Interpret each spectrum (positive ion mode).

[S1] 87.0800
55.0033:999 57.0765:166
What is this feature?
The ion is C5H11O+. This scan alone may not settle the call. Some main peaks are unassigned, so the spectrum may be mixed. It comes off at 12.1 min.

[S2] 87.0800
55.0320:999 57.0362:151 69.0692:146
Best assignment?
The ion is C5H11O+. This scan alone may not settle the call. Some main peaks are unassigned, so the spectrum may be mixed. It comes off at 12.1 min.

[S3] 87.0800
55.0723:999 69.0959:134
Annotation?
The ion is C5H11O+. This scan alone may not settle the call. Some main peaks are unassigned, so the spectrum may be mixed. It comes off at 12.1 min.

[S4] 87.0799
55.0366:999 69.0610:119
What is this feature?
The ion is C5H11O+. This scan alone may not settle the call. Some main peaks are unassigned, so the spectrum may be mixed. It comes off at 12.2 min.

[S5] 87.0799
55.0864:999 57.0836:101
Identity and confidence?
The ion is C5H11O+. This scan alone may not settle the call. Some main peaks are unassigned, so the spectrum may be mixed. It comes off at 12.2 min.

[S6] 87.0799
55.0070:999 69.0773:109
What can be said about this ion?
Ion formula probably C5H11O+. This scan alone may not settle the call. Some main peaks are unassigned, so the spectrum may be mixed. It comes off at 12.2 min.

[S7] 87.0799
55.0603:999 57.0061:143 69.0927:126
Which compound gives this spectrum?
The ion is C5H11O+. This scan alone may not settle the call. Some main peaks are unassigned, so the spectrum may be mixed. It comes off at 12.2 min.

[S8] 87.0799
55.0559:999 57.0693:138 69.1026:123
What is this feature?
The ion is C5H11O+. This scan alone may not settle the call. Some main peaks are unassigned, so the spectrum may be mixed. It comes off at 12.2 min.

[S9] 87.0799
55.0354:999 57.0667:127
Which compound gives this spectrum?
Ion formula probably C5H11O+. This scan alone may not settle the call. Some main peaks are unassigned, so the spectrum may be mixed. It comes off at 13.1 min.

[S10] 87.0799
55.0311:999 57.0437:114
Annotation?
The ion is C5H11O+. This scan alone may not settle the call. Some main peaks are unassigned, so the spectrum may be mixed. It comes off at 13.2 min.

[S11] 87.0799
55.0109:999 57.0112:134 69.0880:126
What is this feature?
Ion formula probably C5H11O+. This scan alone may not settle the call. Some main peaks are unassigned, so the spectrum may be mixed. It comes off at 13.3 min.

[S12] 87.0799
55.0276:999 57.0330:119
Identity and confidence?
The ion is C5H11O+. This scan alone may not settle the call. Some main peaks are unassigned, so the spectrum may be mixed. It comes off at 13.3 min.

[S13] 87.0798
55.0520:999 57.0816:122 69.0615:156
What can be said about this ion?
The ion is C5H11O+. This scan alone may not settle the call. Some main peaks are unassigned, so the spectrum may be mixed. It comes off at 13.3 min.

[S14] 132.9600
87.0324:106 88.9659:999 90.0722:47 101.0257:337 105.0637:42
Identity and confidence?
Reads as inorganic or metal-containing ion. This scan alone may not settle the call. (p = 0.78). It comes off at 13.4 min.

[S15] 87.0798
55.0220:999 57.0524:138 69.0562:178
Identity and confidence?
Ion formula probably C5H11O+. This scan alone may not settle the call. Some main peaks are unassigned, so the spectrum may be mixed. It comes off at 13.4 min.

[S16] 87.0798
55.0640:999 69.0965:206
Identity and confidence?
Ion formula probably C5H11O+. This scan alone may not settle the call. Some main peaks are unassigned, so the spectrum may be mixed. It comes off at 13.4 min.

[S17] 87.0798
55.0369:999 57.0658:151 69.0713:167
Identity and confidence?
The ion is C5H11O+. This scan alone may not settle the call. Some main peaks are unassigned, so the spectrum may be mixed. It comes off at 13.4 min.

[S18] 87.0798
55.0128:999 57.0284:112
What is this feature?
Ion formula probably C5H11O+. This scan alone may not settle the call. Some main peaks are unassigned, so the spectrum may be mixed. It comes off at 13.5 min.

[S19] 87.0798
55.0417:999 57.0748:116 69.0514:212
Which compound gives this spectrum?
The ion is C5H11O+. This scan alone may not settle the call. Some main peaks are unassigned, so the spectrum may be mixed. It comes off at 13.5 min.

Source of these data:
Source: Homo sapiens
Acquired on: LTQ Orbitrap Velos (Thermo Scientific)
Material: maternal plasma
Data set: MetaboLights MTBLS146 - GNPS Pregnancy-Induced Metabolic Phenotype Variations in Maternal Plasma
Keywords: Homo sapiens
Repository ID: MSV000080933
